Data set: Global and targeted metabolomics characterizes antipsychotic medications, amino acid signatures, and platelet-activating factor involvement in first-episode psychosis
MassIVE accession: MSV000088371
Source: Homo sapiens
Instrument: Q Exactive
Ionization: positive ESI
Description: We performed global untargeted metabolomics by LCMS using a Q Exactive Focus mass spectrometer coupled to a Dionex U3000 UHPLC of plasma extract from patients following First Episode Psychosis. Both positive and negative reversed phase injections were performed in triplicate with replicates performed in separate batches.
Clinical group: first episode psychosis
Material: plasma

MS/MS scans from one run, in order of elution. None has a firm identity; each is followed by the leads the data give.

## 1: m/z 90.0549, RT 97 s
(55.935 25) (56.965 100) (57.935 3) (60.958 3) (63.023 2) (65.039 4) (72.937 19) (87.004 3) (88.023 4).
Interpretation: Best ion formula, uncertain: C3H8NO2+. Some main peaks are unassigned, so the spectrum may be mixed.

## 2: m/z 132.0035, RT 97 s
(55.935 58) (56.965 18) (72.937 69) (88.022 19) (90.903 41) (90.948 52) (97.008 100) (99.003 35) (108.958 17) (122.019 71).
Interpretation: Unassigned.

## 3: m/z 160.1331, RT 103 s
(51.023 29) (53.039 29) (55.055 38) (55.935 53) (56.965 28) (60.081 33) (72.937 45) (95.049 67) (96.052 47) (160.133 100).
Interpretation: Best ion formula, uncertain: C8H18NO2+. Some main peaks are unassigned, so the spectrum may be mixed.

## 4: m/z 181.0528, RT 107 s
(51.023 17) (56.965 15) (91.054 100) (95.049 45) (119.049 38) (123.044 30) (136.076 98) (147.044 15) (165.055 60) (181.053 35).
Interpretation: Best ion formula, uncertain: C6H13O4S+. This spectrum alone may not be enough to confirm it. Some main peaks are unassigned, so the spectrum may be mixed.

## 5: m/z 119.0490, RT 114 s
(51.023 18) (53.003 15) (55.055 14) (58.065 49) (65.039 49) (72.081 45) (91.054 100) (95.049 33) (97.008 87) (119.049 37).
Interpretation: Ion formula C8H7O+; adduct and structure open. Possibly formed in the source.

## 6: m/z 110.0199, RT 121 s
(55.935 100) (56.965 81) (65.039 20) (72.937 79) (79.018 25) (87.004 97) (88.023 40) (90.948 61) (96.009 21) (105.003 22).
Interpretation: Likely inorganic or metal-containing ion. (p = 0.80)

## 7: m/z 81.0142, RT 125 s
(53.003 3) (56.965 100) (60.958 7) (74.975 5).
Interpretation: Likely inorganic or metal-containing ion. (p = 0.80)

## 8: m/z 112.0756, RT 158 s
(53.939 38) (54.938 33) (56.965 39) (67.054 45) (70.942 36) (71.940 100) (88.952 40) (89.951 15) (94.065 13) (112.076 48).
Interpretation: Ion formula C6H10NO+; adduct and structure open. Some main peaks are unassigned, so the spectrum may be mixed.

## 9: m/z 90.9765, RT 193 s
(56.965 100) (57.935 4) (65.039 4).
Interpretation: Likely inorganic or metal-containing ion. (p = 0.80)

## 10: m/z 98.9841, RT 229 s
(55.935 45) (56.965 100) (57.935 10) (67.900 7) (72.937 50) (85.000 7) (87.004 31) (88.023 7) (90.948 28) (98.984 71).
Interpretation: Likely inorganic or metal-containing ion. (p = 0.80)

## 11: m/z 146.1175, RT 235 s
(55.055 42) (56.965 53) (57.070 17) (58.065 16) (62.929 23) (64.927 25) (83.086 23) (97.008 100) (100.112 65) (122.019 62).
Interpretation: Ion formula C7H16NO2+; adduct and structure open. Some main peaks are unassigned, so the spectrum may be mixed.

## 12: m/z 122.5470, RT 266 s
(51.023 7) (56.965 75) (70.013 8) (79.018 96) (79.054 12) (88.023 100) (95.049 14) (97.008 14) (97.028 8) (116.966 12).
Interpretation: Not annotated.

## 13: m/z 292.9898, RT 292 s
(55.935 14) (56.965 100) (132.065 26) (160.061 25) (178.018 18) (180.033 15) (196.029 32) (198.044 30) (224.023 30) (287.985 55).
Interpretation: Unassigned.

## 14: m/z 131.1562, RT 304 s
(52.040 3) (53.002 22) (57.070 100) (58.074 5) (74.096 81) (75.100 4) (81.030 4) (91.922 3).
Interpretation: By mass alone: 74.096 C4H12N+, 57.070 C4H9+.

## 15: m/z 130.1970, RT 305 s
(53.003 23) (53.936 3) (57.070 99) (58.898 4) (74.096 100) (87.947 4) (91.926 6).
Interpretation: No annotation.

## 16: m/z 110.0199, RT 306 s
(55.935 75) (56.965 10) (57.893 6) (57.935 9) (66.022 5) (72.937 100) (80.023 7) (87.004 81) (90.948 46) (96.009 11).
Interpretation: Likely inorganic or metal-containing ion. (p = 0.80)

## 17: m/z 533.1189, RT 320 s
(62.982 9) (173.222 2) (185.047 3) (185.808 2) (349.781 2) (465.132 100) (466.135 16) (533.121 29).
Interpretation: Formula candidates: C28H25N2O5S2+ 0.11.

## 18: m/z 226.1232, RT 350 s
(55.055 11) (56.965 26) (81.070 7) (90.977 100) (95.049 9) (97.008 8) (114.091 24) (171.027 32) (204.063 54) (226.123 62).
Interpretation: Best ion formula, uncertain: C10H21NNaOS+. Another ion of the same compound would help confirm this. Some main peaks are unassigned, so the spectrum may be mixed.

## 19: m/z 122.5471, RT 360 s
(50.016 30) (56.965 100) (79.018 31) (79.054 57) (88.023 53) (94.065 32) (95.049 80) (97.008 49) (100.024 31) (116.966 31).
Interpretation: Unassigned.

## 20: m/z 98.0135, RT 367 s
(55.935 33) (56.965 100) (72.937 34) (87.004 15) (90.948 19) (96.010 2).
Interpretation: Likely inorganic or metal-containing ion. (p = 0.80)

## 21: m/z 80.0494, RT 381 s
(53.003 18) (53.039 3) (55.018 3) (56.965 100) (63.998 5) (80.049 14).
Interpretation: Best ion formula, uncertain: C5H6N+. This spectrum alone may not be enough to confirm it. Some main peaks are unassigned, so the spectrum may be mixed.

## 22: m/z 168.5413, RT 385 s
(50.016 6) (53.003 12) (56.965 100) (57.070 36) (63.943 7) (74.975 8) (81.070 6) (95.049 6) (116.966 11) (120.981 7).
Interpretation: No annotation.

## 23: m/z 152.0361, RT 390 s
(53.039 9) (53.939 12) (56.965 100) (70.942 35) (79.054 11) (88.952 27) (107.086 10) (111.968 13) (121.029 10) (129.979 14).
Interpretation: By mass alone: 53.039 C4H5+.

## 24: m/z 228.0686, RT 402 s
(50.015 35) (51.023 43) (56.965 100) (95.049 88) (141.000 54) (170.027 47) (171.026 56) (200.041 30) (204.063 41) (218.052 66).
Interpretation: Best ion formula, uncertain: C10H14NO3S+. This spectrum alone may not be enough to confirm it. Some main peaks are unassigned, so the spectrum may be mixed.

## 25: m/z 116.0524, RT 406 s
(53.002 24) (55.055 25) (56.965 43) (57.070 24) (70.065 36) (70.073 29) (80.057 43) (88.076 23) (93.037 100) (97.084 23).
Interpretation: Best ion formula, uncertain: C5H10NS+. This spectrum alone may not be enough to confirm it.

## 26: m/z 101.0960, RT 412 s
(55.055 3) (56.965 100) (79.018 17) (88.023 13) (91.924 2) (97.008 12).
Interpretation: Ion formula C6H13O+; adduct and structure open. This scan alone may not settle the call. Some main peaks are unassigned, so the spectrum may be mixed.

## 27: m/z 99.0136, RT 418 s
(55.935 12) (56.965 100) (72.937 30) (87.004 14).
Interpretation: Likely inorganic or metal-containing ion. (p = 0.80)

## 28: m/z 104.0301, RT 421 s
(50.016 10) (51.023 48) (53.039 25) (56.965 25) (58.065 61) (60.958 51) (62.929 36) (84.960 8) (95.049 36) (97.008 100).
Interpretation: Unknown.

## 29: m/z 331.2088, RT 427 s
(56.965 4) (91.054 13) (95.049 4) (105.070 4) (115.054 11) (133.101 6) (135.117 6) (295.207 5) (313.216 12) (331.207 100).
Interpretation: By mass alone: 135.117 C10H15+, 133.101 C10H13+, 115.054 C9H7+, 105.070 C8H9+, 95.049 C6H7O+, 91.054 C7H7+.

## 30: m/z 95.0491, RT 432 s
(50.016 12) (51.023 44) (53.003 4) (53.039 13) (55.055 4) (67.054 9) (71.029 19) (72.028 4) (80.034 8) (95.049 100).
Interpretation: Likely Phenol, Oc1ccccc1 (C6H6O, [M+H]+). Likely class: Phenols. (p = 0.74).
Annotated peaks: 95.049: precursor | 67.054: C5H7+ (CO lost) | 53.039: C4H5+ (C2H2O lost) | 53.003: C3HO+ (C3H6 lost) | 51.023: C4H3+ (C2H4O lost) | 50.016: C4H2+•
Possible structures for C6H6O [M+H]+ (probability): 0.74 Phenol, Oc1ccccc1 | 0.26 other

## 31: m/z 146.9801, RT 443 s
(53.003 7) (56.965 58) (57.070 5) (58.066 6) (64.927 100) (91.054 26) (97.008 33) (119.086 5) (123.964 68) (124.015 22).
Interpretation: Likely inorganic or metal-containing ion. (p = 0.80)

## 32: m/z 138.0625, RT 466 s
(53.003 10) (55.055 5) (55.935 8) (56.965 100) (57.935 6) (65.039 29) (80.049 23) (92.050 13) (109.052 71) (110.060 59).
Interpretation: No confident match or formula.

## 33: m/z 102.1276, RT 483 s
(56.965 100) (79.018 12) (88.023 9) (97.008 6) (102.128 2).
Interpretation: Best ion formula, uncertain: C6H16N+. This spectrum alone may not be enough to confirm it. Some main peaks are unassigned, so the spectrum may be mixed.

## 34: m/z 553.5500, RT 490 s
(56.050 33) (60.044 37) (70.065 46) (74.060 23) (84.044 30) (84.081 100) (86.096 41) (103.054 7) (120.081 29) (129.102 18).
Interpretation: By mass alone: 129.102 C6H13N2O+, 120.081 C8H10N+, 103.054 C8H7+, 86.096 C5H12N+, 84.081 C5H10N+, 84.044 C4H6NO+, 74.060 C3H8NO+, 70.065 C4H8N+, 60.044 C2H6NO+, 56.050 C3H6N+.
